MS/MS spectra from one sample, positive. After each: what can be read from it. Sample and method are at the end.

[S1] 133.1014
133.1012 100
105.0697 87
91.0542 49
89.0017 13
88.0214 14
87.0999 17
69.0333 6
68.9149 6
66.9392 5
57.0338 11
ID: Composition C10H13+; not identified further. This scan alone may not settle the call. RT = 243 s.
Peak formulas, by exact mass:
m/z 91.0542 C7H7+ loss of C3H6
m/z 105.0697 C8H9+ loss of C2H4
m/z 133.1012 C10H13+ precursor

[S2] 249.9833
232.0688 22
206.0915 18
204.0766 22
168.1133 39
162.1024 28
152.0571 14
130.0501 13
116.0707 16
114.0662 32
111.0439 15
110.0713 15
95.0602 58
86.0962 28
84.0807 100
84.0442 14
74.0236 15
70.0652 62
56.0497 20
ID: Not annotated. RT = 63 s

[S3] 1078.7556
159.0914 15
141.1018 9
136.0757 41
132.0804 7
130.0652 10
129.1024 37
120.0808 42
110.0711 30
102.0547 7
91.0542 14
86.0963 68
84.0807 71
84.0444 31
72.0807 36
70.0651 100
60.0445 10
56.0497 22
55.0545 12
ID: By mass alone: 159.0914 C10H11N2+, 136.0757 C8H10NO+, 132.0804 C9H10N+, 130.0652 C9H8N+, 129.1024 C6H13N2O+, 120.0808 C8H10N+, 110.0711 C5H8N3+, 102.0547 C4H8NO2+, 91.0542 C7H7+, 86.0963 C5H12N+, 84.0807 C5H10N+, 84.0444 C4H6NO+, 72.0807 C4H10N+, 70.0651 C4H8N+, 60.0445 C2H6NO+, 56.0497 C3H6N+, 55.0545 C4H7+. Commonly read as 136.0757 (tyrosine immonium), 120.0808 (phenylalanine immonium), 110.0711 (histidine immonium), though other structures fit. RT = 304 s

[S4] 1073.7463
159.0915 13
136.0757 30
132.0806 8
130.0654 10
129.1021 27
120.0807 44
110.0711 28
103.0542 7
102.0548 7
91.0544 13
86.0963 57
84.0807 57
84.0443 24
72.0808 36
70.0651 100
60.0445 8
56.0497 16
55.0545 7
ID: By mass alone: 159.0915 C10H11N2+, 136.0757 C8H10NO+, 132.0806 C9H10N+, 130.0654 C9H8N+, 129.1021 C6H13N2O+, 120.0807 C8H10N+, 110.0711 C5H8N3+, 103.0542 C8H7+, 102.0548 C4H8NO2+, 91.0544 C7H7+, 86.0963 C5H12N+, 84.0807 C5H10N+, 84.0443 C4H6NO+, 72.0808 C4H10N+, 70.0651 C4H8N+, 60.0445 C2H6NO+, 56.0497 C3H6N+, 55.0545 C4H7+. Commonly read as 136.0757 (tyrosine immonium), 120.0807 (phenylalanine immonium), 110.0711 (histidine immonium), though other structures fit. RT = 302 s

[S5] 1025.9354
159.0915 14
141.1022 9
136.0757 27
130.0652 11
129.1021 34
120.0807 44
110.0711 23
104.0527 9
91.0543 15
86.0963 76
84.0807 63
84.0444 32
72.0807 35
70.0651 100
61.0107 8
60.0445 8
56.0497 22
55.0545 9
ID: By mass alone: 159.0915 C10H11N2+, 141.1022 C7H13N2O+, 136.0757 C8H10NO+, 130.0652 C9H8N+, 129.1021 C6H13N2O+, 120.0807 C8H10N+, 110.0711 C5H8N3+, 91.0543 C7H7+, 86.0963 C5H12N+, 84.0807 C5H10N+, 84.0444 C4H6NO+, 72.0807 C4H10N+, 70.0651 C4H8N+, 60.0445 C2H6NO+, 56.0497 C3H6N+, 55.0545 C4H7+. Commonly read as 136.0757 (tyrosine immonium), 120.0807 (phenylalanine immonium), 110.0711 (histidine immonium), though other structures fit. RT = 302 s

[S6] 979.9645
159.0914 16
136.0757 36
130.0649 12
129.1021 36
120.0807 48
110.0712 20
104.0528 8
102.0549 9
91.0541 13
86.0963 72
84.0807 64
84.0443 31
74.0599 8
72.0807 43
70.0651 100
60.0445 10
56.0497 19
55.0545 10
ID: By mass alone: 159.0914 C10H11N2+, 136.0757 C8H10NO+, 130.0649 C9H8N+, 129.1021 C6H13N2O+, 120.0807 C8H10N+, 110.0712 C5H8N3+, 102.0549 C4H8NO2+, 91.0541 C7H7+, 86.0963 C5H12N+, 84.0807 C5H10N+, 84.0443 C4H6NO+, 74.0599 C3H8NO+, 72.0807 C4H10N+, 70.0651 C4H8N+, 60.0445 C2H6NO+, 56.0497 C3H6N+, 55.0545 C4H7+. Commonly read as 159.0914 (tryptophan immonium), 136.0757 (tyrosine immonium), 120.0807 (phenylalanine immonium), though other structures fit. RT = 303 s

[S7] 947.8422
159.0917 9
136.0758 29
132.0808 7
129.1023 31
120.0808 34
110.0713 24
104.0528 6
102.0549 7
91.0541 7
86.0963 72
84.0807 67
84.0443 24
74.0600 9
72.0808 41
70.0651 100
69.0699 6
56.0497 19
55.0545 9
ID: By mass alone: 159.0917 C10H11N2+, 136.0758 C8H10NO+, 132.0808 C9H10N+, 129.1023 C6H13N2O+, 120.0808 C8H10N+, 110.0713 C5H8N3+, 102.0549 C4H8NO2+, 91.0541 C7H7+, 86.0963 C5H12N+, 84.0807 C5H10N+, 84.0443 C4H6NO+, 74.0600 C3H8NO+, 72.0808 C4H10N+, 70.0651 C4H8N+, 69.0699 C5H9+, 56.0497 C3H6N+, 55.0545 C4H7+. Commonly read as 136.0758 (tyrosine immonium), 120.0808 (phenylalanine immonium), 110.0713 (histidine immonium), though other structures fit. RT = 297 s

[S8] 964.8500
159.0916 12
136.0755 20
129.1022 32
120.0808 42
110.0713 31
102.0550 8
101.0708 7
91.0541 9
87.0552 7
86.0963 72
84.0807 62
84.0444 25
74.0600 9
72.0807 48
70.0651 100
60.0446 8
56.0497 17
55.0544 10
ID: By mass alone: 159.0916 C10H11N2+, 136.0755 C8H10NO+, 129.1022 C6H13N2O+, 120.0808 C8H10N+, 110.0713 C5H8N3+, 102.0550 C4H8NO2+, 101.0708 C4H9N2O+, 91.0541 C7H7+, 87.0552 C3H7N2O+, 86.0963 C5H12N+, 84.0807 C5H10N+, 84.0444 C4H6NO+, 74.0600 C3H8NO+, 72.0807 C4H10N+, 70.0651 C4H8N+, 60.0446 C2H6NO+, 56.0497 C3H6N+, 55.0544 C4H7+. Commonly read as 136.0755 (tyrosine immonium), 120.0808 (phenylalanine immonium), 110.0713 (histidine immonium), though other structures fit. RT = 304 s

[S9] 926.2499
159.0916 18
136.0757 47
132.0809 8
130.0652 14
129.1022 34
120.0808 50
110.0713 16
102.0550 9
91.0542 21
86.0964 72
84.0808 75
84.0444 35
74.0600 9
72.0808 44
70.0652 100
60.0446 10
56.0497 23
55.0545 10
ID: By mass alone: 159.0916 C10H11N2+, 136.0757 C8H10NO+, 132.0809 C9H10N+, 130.0652 C9H8N+, 129.1022 C6H13N2O+, 120.0808 C8H10N+, 110.0713 C5H8N3+, 102.0550 C4H8NO2+, 91.0542 C7H7+, 86.0964 C5H12N+, 84.0808 C5H10N+, 84.0444 C4H6NO+, 74.0600 C3H8NO+, 72.0808 C4H10N+, 70.0652 C4H8N+, 60.0446 C2H6NO+, 56.0497 C3H6N+, 55.0545 C4H7+. Commonly read as 159.0916 (tryptophan immonium), 136.0757 (tyrosine immonium), 120.0808 (phenylalanine immonium), though other structures fit. RT = 294 s

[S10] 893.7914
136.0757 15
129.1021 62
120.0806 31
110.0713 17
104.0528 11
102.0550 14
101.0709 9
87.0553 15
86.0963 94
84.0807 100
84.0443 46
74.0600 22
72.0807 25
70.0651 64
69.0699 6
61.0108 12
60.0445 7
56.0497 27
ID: By mass alone: 136.0757 C8H10NO+, 129.1021 C6H13N2O+, 120.0806 C8H10N+, 110.0713 C5H8N3+, 102.0550 C4H8NO2+, 101.0709 C4H9N2O+, 87.0553 C3H7N2O+, 86.0963 C5H12N+, 84.0807 C5H10N+, 84.0443 C4H6NO+, 74.0600 C3H8NO+, 72.0807 C4H10N+, 70.0651 C4H8N+, 69.0699 C5H9+, 60.0445 C2H6NO+, 56.0497 C3H6N+. Commonly read as 120.0806 (phenylalanine immonium), 110.0713 (histidine immonium), 86.0963 (leucine or isoleucine immonium), though other structures fit. RT = 298 s

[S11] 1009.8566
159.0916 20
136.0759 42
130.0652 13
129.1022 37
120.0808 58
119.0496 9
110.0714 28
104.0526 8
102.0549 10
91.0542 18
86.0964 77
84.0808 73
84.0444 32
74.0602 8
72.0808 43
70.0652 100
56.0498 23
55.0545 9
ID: By mass alone: 159.0916 C10H11N2+, 136.0759 C8H10NO+, 130.0652 C9H8N+, 129.1022 C6H13N2O+, 120.0808 C8H10N+, 110.0714 C5H8N3+, 102.0549 C4H8NO2+, 91.0542 C7H7+, 86.0964 C5H12N+, 84.0808 C5H10N+, 84.0444 C4H6NO+, 74.0602 C3H8NO+, 72.0808 C4H10N+, 70.0652 C4H8N+, 56.0498 C3H6N+, 55.0545 C4H7+. Commonly read as 159.0916 (tryptophan immonium), 136.0759 (tyrosine immonium), 120.0808 (phenylalanine immonium), though other structures fit. RT = 305 s

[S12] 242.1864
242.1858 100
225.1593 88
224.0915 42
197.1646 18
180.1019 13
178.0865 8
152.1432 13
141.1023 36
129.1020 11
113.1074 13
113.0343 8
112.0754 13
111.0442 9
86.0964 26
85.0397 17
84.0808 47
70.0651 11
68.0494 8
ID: Likely formula C12H23N3O2 ([M+H]+, ion C12H24N3O2+). RT = 133 s.
Chance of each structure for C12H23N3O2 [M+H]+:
3-(4-aminobutyl)-6-(2-methylpropyl)piperazine-2,5-dione, CC(C)CC1NC(=O)C(CCCCN)NC1=O: 0.40
3-(4-aminobutyl)-6-[(2S)-butan-2-yl]piperazine-2,5-dione, CCC(C)C1NC(=O)C(CCCCN)NC1=O (in silico): 0.10
something else: 0.50
Peak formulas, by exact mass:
m/z 68.0494 C4H6N+
m/z 70.0651 C4H8N+
m/z 84.0808 C5H10N+
m/z 85.0397 C3H5N2O+
m/z 86.0964 C5H12N+
m/z 111.0442 C6H7O2+
m/z 112.0754 C6H10NO+
m/z 113.0343 C4H5N2O2+
m/z 113.1074 C6H13N2+
m/z 129.1020 C6H13N2O+
m/z 141.1023 C7H13N2O+
m/z 152.1432 C10H18N+ loss of C2H6N2O2
m/z 197.1646 C11H21N2O+ loss of CH3NO
m/z 225.1593 C12H21N2O2+ loss of NH3
m/z 242.1858 C12H24N3O2+ precursor

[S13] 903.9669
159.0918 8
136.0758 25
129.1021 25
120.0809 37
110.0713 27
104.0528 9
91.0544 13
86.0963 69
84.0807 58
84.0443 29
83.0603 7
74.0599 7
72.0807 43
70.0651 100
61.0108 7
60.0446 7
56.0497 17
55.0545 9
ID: By mass alone: 159.0918 C10H11N2+, 136.0758 C8H10NO+, 129.1021 C6H13N2O+, 120.0809 C8H10N+, 110.0713 C5H8N3+, 91.0544 C7H7+, 86.0963 C5H12N+, 84.0807 C5H10N+, 84.0443 C4H6NO+, 83.0603 C4H7N2+, 74.0599 C3H8NO+, 72.0807 C4H10N+, 70.0651 C4H8N+, 60.0446 C2H6NO+, 56.0497 C3H6N+, 55.0545 C4H7+. Commonly read as 136.0758 (tyrosine immonium), 120.0809 (phenylalanine immonium), 110.0713 (histidine immonium), though other structures fit. RT = 301 s

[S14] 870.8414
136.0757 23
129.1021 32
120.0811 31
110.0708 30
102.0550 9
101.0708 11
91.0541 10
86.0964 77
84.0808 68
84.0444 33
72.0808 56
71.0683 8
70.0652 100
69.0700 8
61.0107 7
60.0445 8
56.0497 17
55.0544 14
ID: By mass alone: 136.0757 C8H10NO+, 129.1021 C6H13N2O+, 120.0811 C8H10N+, 110.0708 C5H8N3+, 102.0550 C4H8NO2+, 101.0708 C4H9N2O+, 91.0541 C7H7+, 86.0964 C5H12N+, 84.0808 C5H10N+, 84.0444 C4H6NO+, 72.0808 C4H10N+, 70.0652 C4H8N+, 69.0700 C5H9+, 60.0445 C2H6NO+, 56.0497 C3H6N+, 55.0544 C4H7+. Commonly read as 136.0757 (tyrosine immonium), 120.0811 (phenylalanine immonium), 110.0708 (histidine immonium), though other structures fit. RT = 296 s

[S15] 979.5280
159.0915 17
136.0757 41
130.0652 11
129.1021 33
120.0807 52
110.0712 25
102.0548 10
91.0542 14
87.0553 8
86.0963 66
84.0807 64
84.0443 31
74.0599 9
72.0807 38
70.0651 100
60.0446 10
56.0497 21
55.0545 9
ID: By mass alone: 159.0915 C10H11N2+, 136.0757 C8H10NO+, 130.0652 C9H8N+, 129.1021 C6H13N2O+, 120.0807 C8H10N+, 110.0712 C5H8N3+, 102.0548 C4H8NO2+, 91.0542 C7H7+, 87.0553 C3H7N2O+, 86.0963 C5H12N+, 84.0807 C5H10N+, 84.0443 C4H6NO+, 74.0599 C3H8NO+, 72.0807 C4H10N+, 70.0651 C4H8N+, 60.0446 C2H6NO+, 56.0497 C3H6N+, 55.0545 C4H7+. Commonly read as 159.0915 (tryptophan immonium), 136.0757 (tyrosine immonium), 120.0807 (phenylalanine immonium), though other structures fit. RT = 298 s

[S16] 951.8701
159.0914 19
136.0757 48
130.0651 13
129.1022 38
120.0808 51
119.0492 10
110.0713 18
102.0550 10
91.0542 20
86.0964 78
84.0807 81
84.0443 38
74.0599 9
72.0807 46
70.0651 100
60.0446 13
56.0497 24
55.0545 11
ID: By mass alone: 159.0914 C10H11N2+, 136.0757 C8H10NO+, 130.0651 C9H8N+, 129.1022 C6H13N2O+, 120.0808 C8H10N+, 110.0713 C5H8N3+, 102.0550 C4H8NO2+, 91.0542 C7H7+, 86.0964 C5H12N+, 84.0807 C5H10N+, 84.0443 C4H6NO+, 74.0599 C3H8NO+, 72.0807 C4H10N+, 70.0651 C4H8N+, 60.0446 C2H6NO+, 56.0497 C3H6N+, 55.0545 C4H7+. Commonly read as 159.0914 (tryptophan immonium), 136.0757 (tyrosine immonium), 120.0808 (phenylalanine immonium), though other structures fit. RT = 295 s

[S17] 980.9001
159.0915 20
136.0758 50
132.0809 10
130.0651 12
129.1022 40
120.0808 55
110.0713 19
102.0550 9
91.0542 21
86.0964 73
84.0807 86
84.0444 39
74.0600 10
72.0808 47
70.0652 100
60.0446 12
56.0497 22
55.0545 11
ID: By mass alone: 159.0915 C10H11N2+, 136.0758 C8H10NO+, 132.0809 C9H10N+, 130.0651 C9H8N+, 129.1022 C6H13N2O+, 120.0808 C8H10N+, 110.0713 C5H8N3+, 102.0550 C4H8NO2+, 91.0542 C7H7+, 86.0964 C5H12N+, 84.0807 C5H10N+, 84.0444 C4H6NO+, 74.0600 C3H8NO+, 72.0808 C4H10N+, 70.0652 C4H8N+, 60.0446 C2H6NO+, 56.0497 C3H6N+, 55.0545 C4H7+. Commonly read as 159.0915 (tryptophan immonium), 136.0758 (tyrosine immonium), 120.0808 (phenylalanine immonium), though other structures fit. RT = 296 s

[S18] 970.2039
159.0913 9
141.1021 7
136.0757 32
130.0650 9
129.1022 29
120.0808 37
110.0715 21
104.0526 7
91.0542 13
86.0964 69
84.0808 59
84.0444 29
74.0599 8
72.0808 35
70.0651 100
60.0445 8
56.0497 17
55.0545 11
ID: By mass alone: 159.0913 C10H11N2+, 141.1021 C7H13N2O+, 136.0757 C8H10NO+, 130.0650 C9H8N+, 129.1022 C6H13N2O+, 120.0808 C8H10N+, 91.0542 C7H7+, 86.0964 C5H12N+, 84.0808 C5H10N+, 84.0444 C4H6NO+, 74.0599 C3H8NO+, 72.0808 C4H10N+, 70.0651 C4H8N+, 60.0445 C2H6NO+, 56.0497 C3H6N+, 55.0545 C4H7+. Commonly read as 136.0757 (tyrosine immonium), 120.0808 (phenylalanine immonium), 86.0964 (leucine or isoleucine immonium), though other structures fit. RT = 301 s

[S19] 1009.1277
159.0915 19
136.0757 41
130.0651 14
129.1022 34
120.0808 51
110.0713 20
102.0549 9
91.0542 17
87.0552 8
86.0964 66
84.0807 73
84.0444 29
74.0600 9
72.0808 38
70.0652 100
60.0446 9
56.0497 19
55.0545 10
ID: By mass alone: 159.0915 C10H11N2+, 136.0757 C8H10NO+, 130.0651 C9H8N+, 129.1022 C6H13N2O+, 120.0808 C8H10N+, 110.0713 C5H8N3+, 102.0549 C4H8NO2+, 91.0542 C7H7+, 87.0552 C3H7N2O+, 86.0964 C5H12N+, 84.0807 C5H10N+, 84.0444 C4H6NO+, 74.0600 C3H8NO+, 72.0808 C4H10N+, 70.0652 C4H8N+, 60.0446 C2H6NO+, 56.0497 C3H6N+, 55.0545 C4H7+. Commonly read as 159.0915 (tryptophan immonium), 136.0757 (tyrosine immonium), 120.0808 (phenylalanine immonium), though other structures fit. RT = 298 s

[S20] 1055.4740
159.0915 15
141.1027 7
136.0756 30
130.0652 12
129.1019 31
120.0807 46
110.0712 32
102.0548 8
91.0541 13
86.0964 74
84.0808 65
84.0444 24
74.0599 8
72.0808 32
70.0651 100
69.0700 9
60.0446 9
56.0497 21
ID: By mass alone: 159.0915 C10H11N2+, 141.1027 C7H13N2O+, 136.0756 C8H10NO+, 130.0652 C9H8N+, 120.0807 C8H10N+, 110.0712 C5H8N3+, 102.0548 C4H8NO2+, 91.0541 C7H7+, 86.0964 C5H12N+, 84.0808 C5H10N+, 84.0444 C4H6NO+, 74.0599 C3H8NO+, 72.0808 C4H10N+, 70.0651 C4H8N+, 69.0700 C5H9+, 60.0446 C2H6NO+, 56.0497 C3H6N+. Commonly read as 136.0756 (tyrosine immonium), 120.0807 (phenylalanine immonium), 110.0712 (histidine immonium), though other structures fit. RT = 302 s

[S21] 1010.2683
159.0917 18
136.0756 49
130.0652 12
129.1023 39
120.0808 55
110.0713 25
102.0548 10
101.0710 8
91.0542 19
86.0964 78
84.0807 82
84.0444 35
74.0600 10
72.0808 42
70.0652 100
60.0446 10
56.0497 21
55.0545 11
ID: By mass alone: 159.0917 C10H11N2+, 136.0756 C8H10NO+, 130.0652 C9H8N+, 129.1023 C6H13N2O+, 120.0808 C8H10N+, 110.0713 C5H8N3+, 102.0548 C4H8NO2+, 101.0710 C4H9N2O+, 91.0542 C7H7+, 86.0964 C5H12N+, 84.0807 C5H10N+, 84.0444 C4H6NO+, 74.0600 C3H8NO+, 72.0808 C4H10N+, 70.0652 C4H8N+, 60.0446 C2H6NO+, 56.0497 C3H6N+, 55.0545 C4H7+. Commonly read as 159.0917 (tryptophan immonium), 136.0756 (tyrosine immonium), 120.0808 (phenylalanine immonium), though other structures fit. RT = 302 s

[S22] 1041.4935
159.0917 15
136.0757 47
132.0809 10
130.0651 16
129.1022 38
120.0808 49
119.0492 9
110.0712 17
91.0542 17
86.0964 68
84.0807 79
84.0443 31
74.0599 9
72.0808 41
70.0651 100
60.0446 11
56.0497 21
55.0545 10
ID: By mass alone: 159.0917 C10H11N2+, 136.0757 C8H10NO+, 132.0809 C9H10N+, 130.0651 C9H8N+, 129.1022 C6H13N2O+, 120.0808 C8H10N+, 110.0712 C5H8N3+, 91.0542 C7H7+, 86.0964 C5H12N+, 84.0807 C5H10N+, 84.0443 C4H6NO+, 74.0599 C3H8NO+, 72.0808 C4H10N+, 70.0651 C4H8N+, 60.0446 C2H6NO+, 56.0497 C3H6N+, 55.0545 C4H7+. Commonly read as 159.0917 (tryptophan immonium), 136.0757 (tyrosine immonium), 130.0651 (indole methylene), though other structures fit. RT = 299 s

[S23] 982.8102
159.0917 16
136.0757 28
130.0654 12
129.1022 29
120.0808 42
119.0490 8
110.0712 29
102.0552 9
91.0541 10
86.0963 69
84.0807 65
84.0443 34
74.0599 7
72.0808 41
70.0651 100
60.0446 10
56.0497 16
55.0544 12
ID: By mass alone: 159.0917 C10H11N2+, 136.0757 C8H10NO+, 130.0654 C9H8N+, 129.1022 C6H13N2O+, 120.0808 C8H10N+, 110.0712 C5H8N3+, 102.0552 C4H8NO2+, 91.0541 C7H7+, 86.0963 C5H12N+, 84.0807 C5H10N+, 84.0443 C4H6NO+, 74.0599 C3H8NO+, 72.0808 C4H10N+, 70.0651 C4H8N+, 60.0446 C2H6NO+, 56.0497 C3H6N+, 55.0544 C4H7+. Commonly read as 159.0917 (tryptophan immonium), 136.0757 (tyrosine immonium), 120.0808 (phenylalanine immonium), though other structures fit. RT = 303 s

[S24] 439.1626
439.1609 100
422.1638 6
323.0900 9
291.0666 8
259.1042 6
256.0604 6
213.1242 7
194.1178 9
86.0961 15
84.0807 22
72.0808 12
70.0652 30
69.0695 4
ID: By mass alone: 86.0961 C5H12N+, 84.0807 C5H10N+, 72.0808 C4H10N+, 70.0652 C4H8N+, 69.0695 C5H9+. Commonly read as 86.0961 (leucine or isoleucine immonium), 84.0807 (lysine or pipecolate immonium), 70.0652 (proline immonium), though other structures fit. Ranked ion formulas (unconfirmed): C22H23N4O6+ (93% of fragment height). RT = 248 s

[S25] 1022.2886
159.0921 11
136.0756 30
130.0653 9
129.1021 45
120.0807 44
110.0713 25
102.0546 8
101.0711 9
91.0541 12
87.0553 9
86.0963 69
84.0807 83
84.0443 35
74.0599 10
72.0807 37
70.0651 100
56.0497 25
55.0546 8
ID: By mass alone: 159.0921 C10H11N2+, 136.0756 C8H10NO+, 130.0653 C9H8N+, 129.1021 C6H13N2O+, 120.0807 C8H10N+, 110.0713 C5H8N3+, 102.0546 C4H8NO2+, 101.0711 C4H9N2O+, 91.0541 C7H7+, 87.0553 C3H7N2O+, 86.0963 C5H12N+, 84.0807 C5H10N+, 84.0443 C4H6NO+, 74.0599 C3H8NO+, 72.0807 C4H10N+, 70.0651 C4H8N+, 56.0497 C3H6N+, 55.0546 C4H7+. Commonly read as 136.0756 (tyrosine immonium), 120.0807 (phenylalanine immonium), 110.0713 (histidine immonium), though other structures fit. RT = 298 s

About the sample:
Species: Mus musculus
Mass spectrometer: Q Exactive
Study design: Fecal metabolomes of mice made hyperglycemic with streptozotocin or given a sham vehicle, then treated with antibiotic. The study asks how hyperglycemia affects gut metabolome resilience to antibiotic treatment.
Method: Q Exactive
Strain: C57BL/6J
Material: feces
Study: Hyperglycemic Gut Antibiotic Resilience
